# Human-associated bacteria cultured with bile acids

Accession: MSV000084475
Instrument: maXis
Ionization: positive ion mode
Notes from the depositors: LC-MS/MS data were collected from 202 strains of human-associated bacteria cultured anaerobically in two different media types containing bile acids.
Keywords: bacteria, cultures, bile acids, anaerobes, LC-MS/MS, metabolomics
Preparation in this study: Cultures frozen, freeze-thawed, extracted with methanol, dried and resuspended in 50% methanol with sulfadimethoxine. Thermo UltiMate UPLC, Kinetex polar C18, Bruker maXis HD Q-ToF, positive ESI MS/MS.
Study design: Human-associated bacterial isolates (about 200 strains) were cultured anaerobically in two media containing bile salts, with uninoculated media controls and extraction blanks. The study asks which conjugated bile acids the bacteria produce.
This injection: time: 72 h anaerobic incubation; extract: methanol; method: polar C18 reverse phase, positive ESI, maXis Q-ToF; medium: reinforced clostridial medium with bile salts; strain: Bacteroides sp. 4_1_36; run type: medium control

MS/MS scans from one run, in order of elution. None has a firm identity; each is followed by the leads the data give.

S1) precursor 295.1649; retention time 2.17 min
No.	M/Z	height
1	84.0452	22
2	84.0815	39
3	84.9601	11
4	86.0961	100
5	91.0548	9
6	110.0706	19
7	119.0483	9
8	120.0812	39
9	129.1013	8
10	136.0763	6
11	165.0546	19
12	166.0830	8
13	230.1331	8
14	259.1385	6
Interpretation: Tentatively H-Leu-Tyr-OH, CC(C)CC(N)C(=O)NC(Cc1ccc(O)cc1)C(=O)O or a related isomer (C15H22N2O4, [M+H]+).
Possible structures for C15H22N2O4 [M+H]+ (probability): H-Leu-Tyr-OH, CC(C)CC(N)C(=O)NC(Cc1ccc(O)cc1)C(=O)O (0.23); Ile-Tyr, CCC(C)C(N)C(=O)NC(Cc1ccc(O)cc1)C(=O)O (0.06); not listed (0.71)
Annotated peaks: 84.0452 = C4H6NO+; 84.0815 = C5H10N+; 86.0961 = C5H12N+; 91.0548 = C7H7+; 119.0483 = C8H7O+; 120.0812 = C8H10N+; 136.0763 = C8H10NO+; 165.0546 = C9H9O3+

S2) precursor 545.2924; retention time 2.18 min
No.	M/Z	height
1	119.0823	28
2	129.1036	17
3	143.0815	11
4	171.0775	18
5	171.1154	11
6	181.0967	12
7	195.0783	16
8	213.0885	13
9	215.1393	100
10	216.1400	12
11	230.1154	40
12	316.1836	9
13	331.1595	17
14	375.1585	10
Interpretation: C23H41N6O9+; most likely C23H40N6O9 as [M+H]+. No structure assigned.
Possible structures for C23H40N6O9 [M+H]+ (probability): CC(C)C(NC(=O)C1CCCN1C(=O)C(NC(=O)C(CCC(N)=O)NC(=O)C(N)C(C)O)C(C)O)C(=O)O (in silico) (0.12); not listed (0.88)
Annotated peaks: 119.0823 = C4H11N2O2+; 143.0815 = C6H11N2O2+; 181.0967 = C9H13N2O2+; 195.0783 = C12H9N3+•; 213.0885 = C10H9N6+; 215.1393 = C10H19N2O3+; 316.1836 = C9H26N5O7+; 331.1595 = C13H23N4O6+

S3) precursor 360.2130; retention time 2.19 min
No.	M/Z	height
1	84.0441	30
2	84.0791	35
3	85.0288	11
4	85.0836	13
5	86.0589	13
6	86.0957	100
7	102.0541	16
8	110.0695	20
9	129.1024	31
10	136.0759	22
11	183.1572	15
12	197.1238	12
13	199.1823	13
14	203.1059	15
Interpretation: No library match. No formula scored well. Low-mass fragments fit 136.0759 C8H10NO+, 102.0541 C4H8NO2+, 86.0957 C5H12N+, 85.0288 C4H5O2+, 84.0441 C4H6NO+. Often a marker: 136.0759 (tyrosine immonium), 86.0957 (leucine or isoleucine immonium), 84.0441 (glutamate or glutamine fragment); isomers are possible.

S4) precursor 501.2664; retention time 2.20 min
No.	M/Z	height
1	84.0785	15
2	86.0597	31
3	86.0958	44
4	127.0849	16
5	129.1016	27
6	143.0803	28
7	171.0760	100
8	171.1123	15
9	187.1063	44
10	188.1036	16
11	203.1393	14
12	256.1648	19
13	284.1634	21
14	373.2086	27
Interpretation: C21H37N6O8+; most likely C21H36N6O8 as [M+H]+. No structure assigned.
Possible structures for C21H36N6O8 [M+H]+ (probability): CCC(C)C(NC(=O)CNC(=O)C1CC(O)CN1C(=O)C(C)NC(=O)CN)C(=O)NC(C)C(=O)O (in silico) (0.11); not listed (0.89)
Annotated peaks: 86.0597 = C4H8NO+; 86.0958 = C5H12N+; 171.0760 = C7H11N2O3+; 171.1123 = C8H15N2O2+; 188.1036 = C7H14N3O3+; 203.1393 = C9H19N2O3+; 256.1648 = C12H22N3O3+; 284.1634 = C18H22NO2+; 373.2086 = C16H29N4O6+

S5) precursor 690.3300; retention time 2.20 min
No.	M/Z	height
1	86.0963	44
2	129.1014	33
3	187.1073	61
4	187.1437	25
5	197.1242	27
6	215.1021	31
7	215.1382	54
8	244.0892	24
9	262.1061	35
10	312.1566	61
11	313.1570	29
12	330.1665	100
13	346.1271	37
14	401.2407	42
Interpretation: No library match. No formula scored well. Low-mass fragments fit 86.0963 C5H12N+. Often a marker: 86.0963 (leucine or isoleucine immonium); isomers are possible.

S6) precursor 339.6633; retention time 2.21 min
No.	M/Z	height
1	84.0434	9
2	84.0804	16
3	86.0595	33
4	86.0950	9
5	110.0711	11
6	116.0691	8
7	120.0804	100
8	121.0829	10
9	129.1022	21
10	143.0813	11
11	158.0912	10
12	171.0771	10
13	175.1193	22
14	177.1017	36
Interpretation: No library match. No formula scored well. Low-mass fragments fit 120.0804 C8H10N+, 110.0711 C5H8N3+, 86.0595 C4H8NO+, 84.0804 C5H10N+. Often a marker: 120.0804 (phenylalanine immonium), 84.0804 (lysine or pipecolate immonium); isomers are possible.

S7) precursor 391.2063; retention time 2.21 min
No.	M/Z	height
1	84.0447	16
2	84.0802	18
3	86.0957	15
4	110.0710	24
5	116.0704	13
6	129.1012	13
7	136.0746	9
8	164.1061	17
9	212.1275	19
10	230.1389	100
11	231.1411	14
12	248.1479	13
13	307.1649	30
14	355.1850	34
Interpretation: C17H31N2O8+; most likely C17H30N2O8 as [M+H]+. No structure assigned. This scan alone may not settle the call.
Possible structures for C17H30N2O8 [M+H]+ (probability): CC(C)CC(NCC(=O)C(O)C(O)C(O)CO)C(=O)N1CCCC1C(=O)O (in silico) (0.14); not listed (0.86)
Annotated peaks: 84.0447 = C4H6NO+; 84.0802 = C5H10N+; 86.0957 = C5H12N+; 116.0704 = C5H10NO2+; 164.1061 = C10H14NO+; 212.1275 = C11H18NO3+; 230.1389 = C11H20NO4+; 248.1479 = C11H22NO5+; 307.1649 = C16H23N2O4+ loss of CH8O4; 355.1850 = C17H27N2O6+ loss of 2 H2O

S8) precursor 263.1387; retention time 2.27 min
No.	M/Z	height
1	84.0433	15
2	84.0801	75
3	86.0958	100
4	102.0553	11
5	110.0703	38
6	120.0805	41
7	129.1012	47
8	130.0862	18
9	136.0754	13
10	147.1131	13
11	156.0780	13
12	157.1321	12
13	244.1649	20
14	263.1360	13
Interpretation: C14H19N2O3+; most likely C14H18N2O3 as [M+H]+. No structure assigned. This scan alone may not settle the call.
Annotated peaks: 84.0801 = C5H10N+; 86.0958 = C5H12N+; 102.0553 = C4H8NO2+; 120.0805 = C8H10N+; 130.0862 = C6H12NO2+; 136.0754 = C8H10NO+; 147.1131 = C6H15N2O2+; 263.1360 = precursor

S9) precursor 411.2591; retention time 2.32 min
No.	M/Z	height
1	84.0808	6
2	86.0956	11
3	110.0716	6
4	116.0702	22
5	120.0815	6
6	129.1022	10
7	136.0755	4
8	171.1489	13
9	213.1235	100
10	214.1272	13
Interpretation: Likely CC(C)C(N)C(=O)NC(C(=O)N1CCCC1C(=O)N1CCCC1C(=O)O)C(C)C or a close isomer (C20H34N4O5, [M+H]+).
Possible structures for C20H34N4O5 [M+H]+ (probability): CC(C)C(N)C(=O)NC(C(=O)N1CCCC1C(=O)N1CCCC1C(=O)O)C(C)C (0.74); not listed (0.26)
Annotated peaks: 84.0808 = C5H10N+; 86.0956 = C5H12N+; 110.0716 = C5H8N3+; 116.0702 = C5H10NO2+; 120.0815 = C8H10N+; 136.0755 = C8H10NO+; 171.1489 = C9H19N2O+; 213.1235 = C10H17N2O3+

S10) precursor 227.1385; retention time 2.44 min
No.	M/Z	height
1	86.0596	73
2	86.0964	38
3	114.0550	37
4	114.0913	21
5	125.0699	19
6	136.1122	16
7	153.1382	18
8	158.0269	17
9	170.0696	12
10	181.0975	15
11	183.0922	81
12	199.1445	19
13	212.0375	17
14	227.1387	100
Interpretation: Ion formula C11H19N2O3+; adduct and structure open. Class: Carboxylic acids and derivatives.
Annotated peaks: 86.0596 = C4H8NO+; 86.0964 = C5H12N+; 114.0550 = C5H8NO2+; 114.0913 = C6H12NO+; 136.1122 = C9H14N+ loss of C2H5NO3; 153.1382 = C9H17N2+ loss of C2H2O3; 181.0975 = C9H13N2O2+ loss of C2H6O; 199.1445 = C10H19N2O2+ loss of CO; 227.1387 = precursor

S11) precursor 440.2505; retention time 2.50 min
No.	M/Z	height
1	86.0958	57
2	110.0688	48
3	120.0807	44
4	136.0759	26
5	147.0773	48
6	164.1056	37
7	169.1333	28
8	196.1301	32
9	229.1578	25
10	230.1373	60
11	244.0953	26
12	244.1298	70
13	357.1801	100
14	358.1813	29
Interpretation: C20H34N5O6+; most likely C20H33N5O6 as [M+H]+. No structure assigned. This scan alone may not settle the call.
Possible structures for C20H33N5O6 [M+H]+ (probability): CC(C)CC(NC(=O)C1CCCN1C(=O)CN)C(=O)NCC(=O)N1CCCC1C(=O)O (0.28); CCC(C)C(NC(=O)C1CCCN1C(=O)CN)C(=O)NCC(=O)N1CCCC1C(=O)O (0.11); not listed (0.61)
Annotated peaks: 86.0958 = C5H12N+; 120.0807 = C8H10N+; 136.0759 = C8H10NO+; 147.0773 = C5H11N2O3+; 164.1056 = C8H12N4+•; 169.1333 = C9H17N2O+; 196.1301 = C6H18N3O4+; 229.1578 = C16H21O+; 244.0953 = C11H16O6+•; 244.1298 = C10H18N3O4+

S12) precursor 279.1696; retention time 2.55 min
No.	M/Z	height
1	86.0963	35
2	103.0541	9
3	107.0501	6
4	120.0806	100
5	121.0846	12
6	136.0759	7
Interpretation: Tentatively H-Phe-Leu-OH, CC(C)CC(NC(=O)C(N)Cc1ccccc1)C(=O)O or a related isomer (C15H22N2O3, [M+H]+).
Annotated peaks: 86.0963 = C5H12N+; 103.0541 = C8H7+; 120.0806 = C8H10N+; 136.0759 = C8H10NO+

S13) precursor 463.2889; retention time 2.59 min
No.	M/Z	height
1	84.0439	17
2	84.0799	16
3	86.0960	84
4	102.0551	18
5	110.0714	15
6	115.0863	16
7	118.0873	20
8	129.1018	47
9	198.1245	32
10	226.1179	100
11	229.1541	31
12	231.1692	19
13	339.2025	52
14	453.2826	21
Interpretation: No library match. No formula scored well. Low-mass fragments fit 115.0863 C5H11N2O+, 102.0551 C4H8NO2+, 86.0960 C5H12N+, 84.0799 C5H10N+, 84.0439 C4H6NO+. Often a marker: 86.0960 (leucine or isoleucine immonium), 84.0799 (lysine or pipecolate immonium), 84.0439 (glutamate or glutamine fragment); isomers are possible.

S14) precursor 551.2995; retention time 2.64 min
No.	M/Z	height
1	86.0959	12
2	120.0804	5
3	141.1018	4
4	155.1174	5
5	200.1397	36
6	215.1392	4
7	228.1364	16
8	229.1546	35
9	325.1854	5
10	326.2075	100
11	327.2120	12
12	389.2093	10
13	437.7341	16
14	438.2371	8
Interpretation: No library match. No formula scored well. Low-mass fragments fit 120.0804 C8H10N+, 86.0959 C5H12N+.

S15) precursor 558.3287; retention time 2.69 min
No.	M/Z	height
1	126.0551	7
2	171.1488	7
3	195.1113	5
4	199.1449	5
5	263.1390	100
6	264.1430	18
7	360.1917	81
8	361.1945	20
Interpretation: Likely CC(C)C(N)C(=O)NC(C(=O)N1CCCC1C(=O)N1CCCC1C(=O)NC(Cc1ccccc1)C(=O)O)C(C)C or a close isomer (C29H43N5O6, [M+H]+). Class: Polypeptides.
Possible structures for C29H43N5O6 [M+H]+ (probability): CC(C)C(N)C(=O)NC(C(=O)N1CCCC1C(=O)N1CCCC1C(=O)NC(Cc1ccccc1)C(=O)O)C(C)C (0.78); not listed (0.22)
Annotated peaks: 126.0551 = C6H8NO2+; 171.1488 = C9H19N2O+; 199.1449 = C10H19N2O2+; 263.1390 = C14H19N2O3+; 360.1917 = C19H26N3O4+

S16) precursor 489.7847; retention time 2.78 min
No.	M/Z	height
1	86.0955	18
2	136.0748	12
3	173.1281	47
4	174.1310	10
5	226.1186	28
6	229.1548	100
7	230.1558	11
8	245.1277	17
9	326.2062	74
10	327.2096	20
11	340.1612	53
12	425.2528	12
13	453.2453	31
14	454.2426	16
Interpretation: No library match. No formula scored well. Low-mass fragments fit 86.0955 C5H12N+. Often a marker: 86.0955 (leucine or isoleucine immonium); isomers are possible.

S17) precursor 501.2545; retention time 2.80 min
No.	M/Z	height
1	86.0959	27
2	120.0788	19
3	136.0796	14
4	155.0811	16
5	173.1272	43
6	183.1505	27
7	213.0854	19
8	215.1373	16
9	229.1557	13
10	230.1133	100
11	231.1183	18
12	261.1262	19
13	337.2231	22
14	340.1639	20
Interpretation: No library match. No formula scored well. Low-mass fragments fit 86.0959 C5H12N+. Often a marker: 86.0959 (leucine or isoleucine immonium); isomers are possible.

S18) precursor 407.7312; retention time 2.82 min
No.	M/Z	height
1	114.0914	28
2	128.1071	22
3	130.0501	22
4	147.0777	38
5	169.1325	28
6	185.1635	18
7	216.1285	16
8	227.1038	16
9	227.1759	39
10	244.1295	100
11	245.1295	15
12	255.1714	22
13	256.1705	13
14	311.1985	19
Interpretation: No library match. No formula scored well. Low-mass fragments fit 130.0501 C5H8NO3+, 128.1071 C7H14NO+.

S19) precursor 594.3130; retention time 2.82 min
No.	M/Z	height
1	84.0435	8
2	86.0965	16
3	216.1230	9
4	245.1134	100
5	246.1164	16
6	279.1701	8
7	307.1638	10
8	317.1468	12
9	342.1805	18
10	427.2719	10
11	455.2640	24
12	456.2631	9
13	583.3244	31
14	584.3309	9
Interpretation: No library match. No formula scored well. Low-mass fragments fit 86.0965 C5H12N+, 84.0435 C4H6NO+. Often a marker: 86.0965 (leucine or isoleucine immonium); isomers are possible.

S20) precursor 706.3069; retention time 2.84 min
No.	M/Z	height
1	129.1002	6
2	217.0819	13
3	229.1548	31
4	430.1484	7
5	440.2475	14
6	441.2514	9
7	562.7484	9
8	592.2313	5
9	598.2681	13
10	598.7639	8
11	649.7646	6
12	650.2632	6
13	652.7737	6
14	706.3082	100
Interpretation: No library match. No formula scored well.

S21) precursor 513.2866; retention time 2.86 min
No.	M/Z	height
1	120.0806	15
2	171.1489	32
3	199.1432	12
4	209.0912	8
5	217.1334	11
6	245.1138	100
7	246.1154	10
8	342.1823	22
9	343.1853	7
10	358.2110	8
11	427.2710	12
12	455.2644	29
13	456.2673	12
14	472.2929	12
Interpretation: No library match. No formula scored well. Low-mass fragments fit 120.0806 C8H10N+.

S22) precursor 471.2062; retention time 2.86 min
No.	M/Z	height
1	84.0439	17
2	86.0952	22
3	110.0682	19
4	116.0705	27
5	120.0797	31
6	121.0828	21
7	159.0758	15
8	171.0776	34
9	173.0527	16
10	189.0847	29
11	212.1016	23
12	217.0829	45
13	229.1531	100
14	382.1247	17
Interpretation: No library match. No formula scored well. Low-mass fragments fit 159.0758 C6H11N2O3+, 116.0705 C5H10NO2+, 84.0439 C4H6NO+. Often a marker: 84.0439 (glutamate or glutamine fragment); isomers are possible.

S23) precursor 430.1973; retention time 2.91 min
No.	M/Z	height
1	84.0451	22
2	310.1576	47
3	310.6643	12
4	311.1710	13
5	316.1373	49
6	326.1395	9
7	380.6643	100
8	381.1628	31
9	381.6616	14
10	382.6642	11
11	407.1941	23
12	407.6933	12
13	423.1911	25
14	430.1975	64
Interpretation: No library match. No formula scored well. Low-mass fragments fit 84.0451 C4H6NO+. Often a marker: 84.0451 (glutamate or glutamine fragment); isomers are possible.

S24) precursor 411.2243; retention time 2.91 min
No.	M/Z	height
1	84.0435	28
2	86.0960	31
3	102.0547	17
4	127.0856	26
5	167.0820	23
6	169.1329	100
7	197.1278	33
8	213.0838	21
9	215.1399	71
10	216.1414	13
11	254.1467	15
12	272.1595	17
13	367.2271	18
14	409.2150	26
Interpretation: Tentative composition C19H31N4O6+. This scan alone may not settle the call.
Annotated peaks: 84.0435 = C4H6NO+; 86.0960 = C5H12N+; 102.0547 = C4H8NO2+; 127.0856 = C6H11N2O+; 167.0820 = C8H11N2O2+; 169.1329 = C9H17N2O+; 197.1278 = C10H17N2O2+; 213.0838 = C4H13N4O6+; 215.1399 = C10H19N2O3+; 272.1595 = C12H22N3O4+

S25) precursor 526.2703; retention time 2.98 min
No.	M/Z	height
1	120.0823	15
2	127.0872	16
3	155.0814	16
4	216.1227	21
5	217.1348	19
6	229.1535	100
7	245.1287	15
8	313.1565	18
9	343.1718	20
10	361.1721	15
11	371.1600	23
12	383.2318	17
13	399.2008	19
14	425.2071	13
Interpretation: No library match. No formula scored well. Low-mass fragments fit 127.0872 C6H11N2O+.

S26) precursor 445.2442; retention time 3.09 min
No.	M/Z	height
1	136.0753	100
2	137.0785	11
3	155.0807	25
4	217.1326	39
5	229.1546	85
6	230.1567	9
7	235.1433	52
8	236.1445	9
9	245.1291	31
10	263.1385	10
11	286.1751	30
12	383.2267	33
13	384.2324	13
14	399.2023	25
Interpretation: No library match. Candidate ion formulas, none certain: C23H33N4O5+ (score 0.18, explains 93%). Neutral losses: C2H6O to 399.2023.

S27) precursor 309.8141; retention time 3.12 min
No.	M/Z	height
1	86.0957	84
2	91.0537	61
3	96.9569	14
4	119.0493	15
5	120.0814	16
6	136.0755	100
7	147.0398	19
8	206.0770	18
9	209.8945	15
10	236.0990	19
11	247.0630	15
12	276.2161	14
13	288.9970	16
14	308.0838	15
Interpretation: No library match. No formula scored well. Low-mass fragments fit 91.0537 C7H7+, 86.0957 C5H12N+. Often a marker: 91.0537 (benzyl or tropylium), 86.0957 (leucine or isoleucine immonium); isomers are possible.

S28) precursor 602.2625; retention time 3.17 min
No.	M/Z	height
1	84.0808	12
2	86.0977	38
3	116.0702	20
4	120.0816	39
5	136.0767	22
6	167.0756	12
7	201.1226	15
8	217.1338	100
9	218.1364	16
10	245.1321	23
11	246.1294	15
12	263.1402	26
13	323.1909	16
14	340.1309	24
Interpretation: C29H40N5O7S+; most likely C29H39N5O7S as [M+H]+. No structure assigned. This scan alone may not settle the call.
Possible structures for C29H39N5O7S [M+H]+ (probability): CSCCC(NC(=O)C1CCC(=O)N1)C(=O)N1CCCC1C(=O)NC(Cc1ccccc1)C(=O)N1CCCC1C(=O)O (in silico) (0.18); not listed (0.82)
Annotated peaks: 84.0808 = C5H10N+; 116.0702 = C5H10NO2+; 120.0816 = C8H10N+; 167.0756 = C9H13NS+•; 201.1226 = C9H17N2O3+; 217.1338 = C13H17N2O+; 263.1402 = C14H19N2O3+

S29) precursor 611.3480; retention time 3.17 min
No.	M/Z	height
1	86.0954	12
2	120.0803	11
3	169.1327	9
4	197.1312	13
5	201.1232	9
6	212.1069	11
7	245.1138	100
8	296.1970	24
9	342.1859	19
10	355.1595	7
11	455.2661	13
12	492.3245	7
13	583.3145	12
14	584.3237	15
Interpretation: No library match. No formula scored well. Neutral losses: C2H4 to 583.3145. Low-mass fragments fit 120.0803 C8H10N+.
